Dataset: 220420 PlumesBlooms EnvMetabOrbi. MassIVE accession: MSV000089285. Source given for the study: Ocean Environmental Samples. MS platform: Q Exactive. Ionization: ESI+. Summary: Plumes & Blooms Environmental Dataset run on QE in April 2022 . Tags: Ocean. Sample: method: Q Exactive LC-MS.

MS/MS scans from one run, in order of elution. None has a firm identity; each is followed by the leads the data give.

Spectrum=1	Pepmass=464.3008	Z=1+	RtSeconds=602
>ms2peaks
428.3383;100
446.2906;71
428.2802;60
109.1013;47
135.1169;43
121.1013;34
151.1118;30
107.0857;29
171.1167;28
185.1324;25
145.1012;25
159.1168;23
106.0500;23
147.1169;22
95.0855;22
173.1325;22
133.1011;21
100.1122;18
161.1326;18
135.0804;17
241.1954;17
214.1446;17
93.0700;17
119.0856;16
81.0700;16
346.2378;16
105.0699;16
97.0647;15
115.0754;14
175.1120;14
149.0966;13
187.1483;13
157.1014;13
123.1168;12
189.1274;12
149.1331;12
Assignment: Likely formula C26H41NO6 ([M+H]+, ion C26H42NO6+).
Peak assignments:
81.0700 C6H9+
93.0700 C7H9+
95.0855 C7H11+
97.0647 C6H9O+
100.1122 C6H14N+
105.0699 C8H9+
106.0500 C3H8NO3+
107.0857 C8H11+
109.1013 C8H13+
115.0754 C6H11O2+
119.0856 C9H11+
121.1013 C9H13+
123.1168 C9H15+
133.1011 C10H13+
135.0804 C9H11O+
135.1169 C10H15+
145.1012 C11H13+
147.1169 C11H15+
149.0966 C10H13O+
149.1331 C11H17+
151.1118 C10H15O+
157.1014 C12H13+
159.1168 C12H15+
161.1326 C12H17+
171.1167 C13H15+
173.1325 C13H17+
175.1120 C12H15O+
185.1324 C14H17+
187.1483 C14H19+
189.1274 C13H17O+
214.1446 C11H20NO3+
241.1954 C18H25+
346.2378 C21H32NO3+
428.2802 C26H38NO4+
446.2906 C26H40NO5+

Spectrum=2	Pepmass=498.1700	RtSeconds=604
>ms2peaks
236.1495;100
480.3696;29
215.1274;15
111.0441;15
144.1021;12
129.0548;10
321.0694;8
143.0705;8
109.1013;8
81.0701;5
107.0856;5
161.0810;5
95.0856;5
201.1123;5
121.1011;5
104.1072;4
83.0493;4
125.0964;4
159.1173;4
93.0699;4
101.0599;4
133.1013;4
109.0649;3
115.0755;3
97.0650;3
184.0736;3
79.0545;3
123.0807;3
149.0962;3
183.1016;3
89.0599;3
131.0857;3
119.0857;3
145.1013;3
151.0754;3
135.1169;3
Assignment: Small ions: 161.0810 C7H13O4+, 144.1021 C7H14NO2+, 143.0705 C7H11O3+, 129.0548 C6H9O3+, 111.0441 C6H7O2+, 109.1013 C8H13+, 107.0856 C8H11+, 95.0856 C7H11+, 81.0701 C6H9+. Ranked ion formulas (unconfirmed): C25H28N3O6S+ 0.18.

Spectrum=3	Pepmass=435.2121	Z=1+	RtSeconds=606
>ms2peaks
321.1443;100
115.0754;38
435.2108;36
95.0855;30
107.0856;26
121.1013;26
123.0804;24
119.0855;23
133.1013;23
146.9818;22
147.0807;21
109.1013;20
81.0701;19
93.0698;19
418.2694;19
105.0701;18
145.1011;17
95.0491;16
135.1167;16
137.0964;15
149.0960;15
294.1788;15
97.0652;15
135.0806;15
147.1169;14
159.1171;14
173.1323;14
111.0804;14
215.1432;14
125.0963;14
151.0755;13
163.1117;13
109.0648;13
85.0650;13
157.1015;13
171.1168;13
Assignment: Likely formula C18H37O8P ([M+Na]+, ion C18H37NaO8P+). Likely class: Organic phosphoric acids and derivatives. This scan alone may not settle the call.
Chance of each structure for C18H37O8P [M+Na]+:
bis(2-butoxyethyl) 2-(4-oxobutoxy)ethyl phosphate, CCCCOCCOP(=O)(OCCOCCCC)OCCOCCCC=O 10%
CCCCOCCOP(=O)(OCCOCCCC)OCCOC(=O)CCC (in silico) 7%
other 83%
Peak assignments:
81.0701 C6H9+
85.0650 C5H9O+
93.0698 C7H9+
95.0491 C6H7O+
95.0855 C7H11+
97.0652 C6H9O+
105.0701 C8H9+
107.0856 C8H11+
109.0648 C7H9O+
109.1013 C8H13+
111.0804 C7H11O+
115.0754 C6H11O2+
119.0855 C9H11+
121.1013 C9H13+
123.0804 C8H11O+
125.0963 C8H13O+
133.1013 C10H13+
135.0806 C9H11O+
135.1167 C10H15+
137.0964 C9H13O+
145.1011 C11H13+
146.9818 C2H5NaO4P+
147.0807 C10H11O+
147.1169 C11H15+
149.0960 C10H13O+
151.0755 C9H11O2+
157.1015 C12H13+
159.1171 C12H15+
163.1117 C11H15O+
171.1168 C13H15+
173.1323 C13H17+
215.1432 C15H19O+
321.1443 C12H27NaO6P+
435.2108 C18H37NaO8P+ (precursor)

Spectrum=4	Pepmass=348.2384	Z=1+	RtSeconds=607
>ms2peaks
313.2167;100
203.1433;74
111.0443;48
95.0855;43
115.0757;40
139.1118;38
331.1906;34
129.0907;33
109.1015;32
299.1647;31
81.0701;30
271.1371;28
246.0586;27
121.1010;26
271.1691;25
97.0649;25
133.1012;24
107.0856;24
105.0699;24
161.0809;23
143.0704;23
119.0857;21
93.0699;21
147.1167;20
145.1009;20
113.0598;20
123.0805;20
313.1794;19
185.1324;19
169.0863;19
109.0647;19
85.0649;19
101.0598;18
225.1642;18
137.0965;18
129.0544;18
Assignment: Likely formula C17H30O6 ([M+NH4]+, ion C17H34NO6+). This scan alone may not settle the call.
Peak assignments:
81.0701 C6H9+
85.0649 C5H9O+
93.0699 C7H9+
95.0855 C7H11+
97.0649 C6H9O+
101.0598 C5H9O2+
105.0699 C8H9+
107.0856 C8H11+
109.0647 C7H9O+
109.1015 C8H13+
111.0443 C6H7O2+
113.0598 C6H9O2+
115.0757 C6H11O2+
119.0857 C9H11+
121.1010 C9H13+
123.0805 C8H11O+
129.0544 C6H9O3+
129.0907 C7H13O2+
133.1012 C10H13+
137.0965 C9H13O+
139.1118 C9H15O+
143.0704 C7H11O3+
145.1009 C11H13+
147.1167 C11H15+
161.0809 C7H13O4+
169.0863 C9H13O3+
185.1324 C14H17+
203.1433 C14H19O+

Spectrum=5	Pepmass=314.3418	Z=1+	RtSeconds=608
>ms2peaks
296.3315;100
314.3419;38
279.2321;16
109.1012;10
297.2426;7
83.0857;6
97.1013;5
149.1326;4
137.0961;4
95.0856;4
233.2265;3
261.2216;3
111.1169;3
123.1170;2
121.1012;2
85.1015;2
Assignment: Likely the lipid SPB 20:0;O (C20H43NO, [M+H]+).
Peak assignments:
83.0857 C6H11+
97.1013 C7H13+
109.1012 C8H13+
296.3315 C20H42N+
314.3419 C20H44NO+ (precursor)

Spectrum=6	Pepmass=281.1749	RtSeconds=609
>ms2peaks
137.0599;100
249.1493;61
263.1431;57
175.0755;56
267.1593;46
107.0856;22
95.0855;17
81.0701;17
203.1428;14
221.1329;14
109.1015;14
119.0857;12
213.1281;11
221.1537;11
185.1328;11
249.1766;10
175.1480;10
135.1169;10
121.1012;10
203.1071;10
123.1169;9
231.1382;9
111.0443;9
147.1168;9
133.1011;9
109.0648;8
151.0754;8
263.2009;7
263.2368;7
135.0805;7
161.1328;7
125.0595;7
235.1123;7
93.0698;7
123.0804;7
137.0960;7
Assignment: Likely formula C16H24O4 ([M+H]+, ion C16H25O4+).
Peak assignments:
81.0701 C6H9+
93.0698 C7H9+
95.0855 C7H11+
107.0856 C8H11+
109.0648 C7H9O+
109.1015 C8H13+
111.0443 C6H7O2+
119.0857 C9H11+
121.1012 C9H13+
123.0804 C8H11O+
123.1169 C9H15+
125.0595 C7H9O2+
133.1011 C10H13+
135.0805 C9H11O+
135.1169 C10H15+
137.0599 C8H9O2+
137.0960 C9H13O+
147.1168 C11H15+
151.0754 C9H11O2+
161.1328 C12H17+
175.1480 C13H19+
185.1328 C14H17+
203.1071 C13H15O2+
203.1428 C14H19O+
213.1281 C15H17O+
221.1537 C14H21O2+
231.1382 C15H19O2+
249.1493 C15H21O3+
267.1593 C15H23O4+

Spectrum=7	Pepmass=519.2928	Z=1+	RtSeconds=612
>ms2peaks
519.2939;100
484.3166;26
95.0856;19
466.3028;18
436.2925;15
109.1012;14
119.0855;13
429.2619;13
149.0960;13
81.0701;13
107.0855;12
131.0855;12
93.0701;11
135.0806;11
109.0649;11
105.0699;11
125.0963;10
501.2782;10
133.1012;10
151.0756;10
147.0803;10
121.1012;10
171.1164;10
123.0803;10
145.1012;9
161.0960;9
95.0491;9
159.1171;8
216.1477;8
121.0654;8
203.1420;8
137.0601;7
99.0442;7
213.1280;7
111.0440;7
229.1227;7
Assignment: Ion formula C27H44NaO8+; adduct and structure open. Another ion of the same compound would help confirm this.
Peak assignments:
81.0701 C6H9+
93.0701 C7H9+
95.0491 C6H7O+
95.0856 C7H11+
99.0442 C5H7O2+
105.0699 C8H9+
107.0855 C8H11+
109.0649 C7H9O+
109.1012 C8H13+
111.0440 C6H7O2+
119.0855 C9H11+
121.0654 C8H9O+
121.1012 C9H13+
123.0803 C8H11O+
125.0963 C8H13O+
131.0855 C10H11+
133.1012 C10H13+
135.0806 C9H11O+
137.0601 C8H9O2+
145.1012 C11H13+
147.0803 C10H11O+
149.0960 C10H13O+
151.0756 C9H11O2+
159.1171 C12H15+
161.0960 C11H13O+
171.1164 C13H15+
213.1280 C15H17O+
229.1227 C15H17O2+
429.2619 C24H38NaO5+
519.2939 C27H44NaO8+ (precursor)

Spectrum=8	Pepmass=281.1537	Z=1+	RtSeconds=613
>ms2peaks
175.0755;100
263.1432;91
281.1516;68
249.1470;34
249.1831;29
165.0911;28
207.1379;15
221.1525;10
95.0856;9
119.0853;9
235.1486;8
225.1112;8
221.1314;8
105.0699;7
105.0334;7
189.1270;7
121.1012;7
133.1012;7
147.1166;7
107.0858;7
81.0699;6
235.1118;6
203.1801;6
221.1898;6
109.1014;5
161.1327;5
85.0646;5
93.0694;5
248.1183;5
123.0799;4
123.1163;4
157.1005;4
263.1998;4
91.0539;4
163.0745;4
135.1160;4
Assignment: Losses from the precursor: H2O to 263.1432. Small ions: 161.1327 C12H17+, 147.1166 C11H15+, 133.1012 C10H13+, 121.1012 C9H13+, 119.0853 C9H11+, 109.1014 C8H13+, 107.0858 C8H11+, 105.0699 C8H9+, 95.0856 C7H11+, 81.0699 C6H9+.

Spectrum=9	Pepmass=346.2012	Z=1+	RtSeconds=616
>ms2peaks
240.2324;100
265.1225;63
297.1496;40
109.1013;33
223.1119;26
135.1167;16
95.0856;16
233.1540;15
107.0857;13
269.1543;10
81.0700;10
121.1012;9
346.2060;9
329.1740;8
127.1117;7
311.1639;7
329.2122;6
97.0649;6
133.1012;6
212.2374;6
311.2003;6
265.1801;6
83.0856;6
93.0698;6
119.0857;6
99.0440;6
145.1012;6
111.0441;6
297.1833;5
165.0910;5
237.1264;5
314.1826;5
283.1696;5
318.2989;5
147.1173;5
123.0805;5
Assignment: Best ion formula, uncertain: C20H28NO4+.
Peak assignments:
81.0700 C6H9+
83.0856 C6H11+
93.0698 C7H9+
95.0856 C7H11+
97.0649 C6H9O+
99.0440 C5H7O2+
107.0857 C8H11+
109.1013 C8H13+
111.0441 C6H7O2+
119.0857 C9H11+
121.1012 C9H13+
123.0805 C8H11O+
127.1117 C8H15O+
133.1012 C10H13+
135.1167 C10H15+
145.1012 C11H13+
147.1173 C11H15+
165.0910 C10H13O2+
233.1540 C15H21O2+
265.1225 C18H17O2+
265.1801 C16H25O3+
269.1543 C18H21O2+
283.1696 C19H23O2+
297.1496 C19H21O3+
311.1639 C20H23O3+
329.1740 C20H25O4+

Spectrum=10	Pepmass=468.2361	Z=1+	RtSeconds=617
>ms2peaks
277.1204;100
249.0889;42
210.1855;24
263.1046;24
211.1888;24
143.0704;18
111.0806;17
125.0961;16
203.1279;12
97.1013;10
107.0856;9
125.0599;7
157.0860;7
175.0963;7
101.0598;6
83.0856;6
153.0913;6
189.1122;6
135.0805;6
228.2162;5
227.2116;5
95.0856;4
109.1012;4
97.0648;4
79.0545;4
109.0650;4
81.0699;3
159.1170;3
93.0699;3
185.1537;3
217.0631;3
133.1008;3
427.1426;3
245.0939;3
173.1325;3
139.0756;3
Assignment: Best ion formula, uncertain: C21H39ClNO8+.
Peak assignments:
83.0856 C6H11+
95.0856 C7H11+
97.0648 C6H9O+
97.1013 C7H13+
101.0598 C5H9O2+
107.0856 C8H11+
109.1012 C8H13+
111.0806 C7H11O+
125.0599 C7H9O2+
125.0961 C8H13O+
135.0805 C9H11O+
143.0704 C7H11O3+
153.0913 C9H13O2+
157.0860 C8H13O3+
175.0963 C8H15O4+
189.1122 C9H17O4+
203.1279 C10H19O4+
210.1855 C13H24NO+
249.0889 C11H18ClO4+
263.1046 C12H20ClO4+
277.1204 C13H22ClO4+

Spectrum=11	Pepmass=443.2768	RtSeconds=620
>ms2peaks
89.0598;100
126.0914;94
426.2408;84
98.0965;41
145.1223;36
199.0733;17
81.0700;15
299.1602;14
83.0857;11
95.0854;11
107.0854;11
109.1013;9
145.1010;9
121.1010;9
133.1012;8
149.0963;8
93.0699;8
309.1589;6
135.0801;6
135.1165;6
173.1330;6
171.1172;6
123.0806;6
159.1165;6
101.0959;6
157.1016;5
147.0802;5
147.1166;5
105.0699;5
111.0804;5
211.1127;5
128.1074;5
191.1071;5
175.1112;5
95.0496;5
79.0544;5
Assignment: Ion formula C20H44O8P+; adduct and structure open. This scan alone may not settle the call.

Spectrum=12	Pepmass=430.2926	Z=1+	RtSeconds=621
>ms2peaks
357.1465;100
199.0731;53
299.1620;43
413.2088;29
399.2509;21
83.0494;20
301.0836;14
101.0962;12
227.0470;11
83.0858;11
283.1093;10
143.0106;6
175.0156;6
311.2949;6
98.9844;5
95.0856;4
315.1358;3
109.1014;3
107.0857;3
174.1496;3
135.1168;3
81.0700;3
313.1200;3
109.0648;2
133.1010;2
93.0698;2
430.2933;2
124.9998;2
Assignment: Best ion formula, uncertain: C19H45NO7P+.

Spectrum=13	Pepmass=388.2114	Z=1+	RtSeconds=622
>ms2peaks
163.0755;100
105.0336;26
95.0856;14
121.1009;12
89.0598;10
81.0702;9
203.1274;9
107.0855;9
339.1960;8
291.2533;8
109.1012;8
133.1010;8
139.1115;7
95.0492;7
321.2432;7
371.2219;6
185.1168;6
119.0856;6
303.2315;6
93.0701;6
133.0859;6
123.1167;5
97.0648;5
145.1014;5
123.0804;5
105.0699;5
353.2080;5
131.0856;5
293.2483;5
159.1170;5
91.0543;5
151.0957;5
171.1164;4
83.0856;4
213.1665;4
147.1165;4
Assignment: Ion formula C22H30NO5+; adduct and structure open. This scan alone may not settle the call.
Peak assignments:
81.0702 C6H9+
83.0856 C6H11+
91.0543 C7H7+
93.0701 C7H9+
95.0492 C6H7O+
95.0856 C7H11+
97.0648 C6H9O+
105.0336 C7H5O+
105.0699 C8H9+
107.0855 C8H11+
109.1012 C8H13+
119.0856 C9H11+
121.1009 C9H13+
123.0804 C8H11O+
123.1167 C9H15+
131.0856 C10H11+
133.1010 C10H13+
139.1115 C9H15O+
145.1014 C11H13+
147.1165 C11H15+
151.0957 C6H15O4+
159.1170 C12H15+
163.0755 C10H11O2+
171.1164 C13H15+
185.1168 C10H17O3+
203.1274 C10H19O4+

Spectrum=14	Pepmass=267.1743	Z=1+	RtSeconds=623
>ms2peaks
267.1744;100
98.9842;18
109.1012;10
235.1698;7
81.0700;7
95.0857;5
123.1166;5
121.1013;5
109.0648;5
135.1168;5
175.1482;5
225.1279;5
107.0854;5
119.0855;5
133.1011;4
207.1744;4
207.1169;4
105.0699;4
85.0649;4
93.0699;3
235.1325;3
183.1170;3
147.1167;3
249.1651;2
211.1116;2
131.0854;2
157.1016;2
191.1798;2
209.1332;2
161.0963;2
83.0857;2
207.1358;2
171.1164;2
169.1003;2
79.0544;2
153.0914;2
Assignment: Best ion formula, uncertain: C19H23O+.
Peak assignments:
79.0544 C6H7+
81.0700 C6H9+
83.0857 C6H11+
85.0649 C5H9O+
93.0699 C7H9+
95.0857 C7H11+
105.0699 C8H9+
107.0854 C8H11+
109.0648 C7H9O+
109.1012 C8H13+
119.0855 C9H11+
121.1013 C9H13+
123.1166 C9H15+
131.0854 C10H11+
133.1011 C10H13+
135.1168 C10H15+
147.1167 C11H15+
157.1016 C12H13+
161.0963 C11H13O+
171.1164 C13H15+
175.1482 C13H19+
183.1170 C14H15+
207.1169 C16H15+
209.1332 C16H17+
211.1116 C15H15O+
225.1279 C16H17O+
267.1744 C19H23O+ (precursor)

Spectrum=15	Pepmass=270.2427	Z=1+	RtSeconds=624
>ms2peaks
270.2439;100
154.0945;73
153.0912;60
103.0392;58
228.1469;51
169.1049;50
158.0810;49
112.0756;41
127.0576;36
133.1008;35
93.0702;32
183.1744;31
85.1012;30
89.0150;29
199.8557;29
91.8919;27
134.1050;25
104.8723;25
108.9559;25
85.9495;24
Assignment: Best ion formula, uncertain: C16H32NO2+.
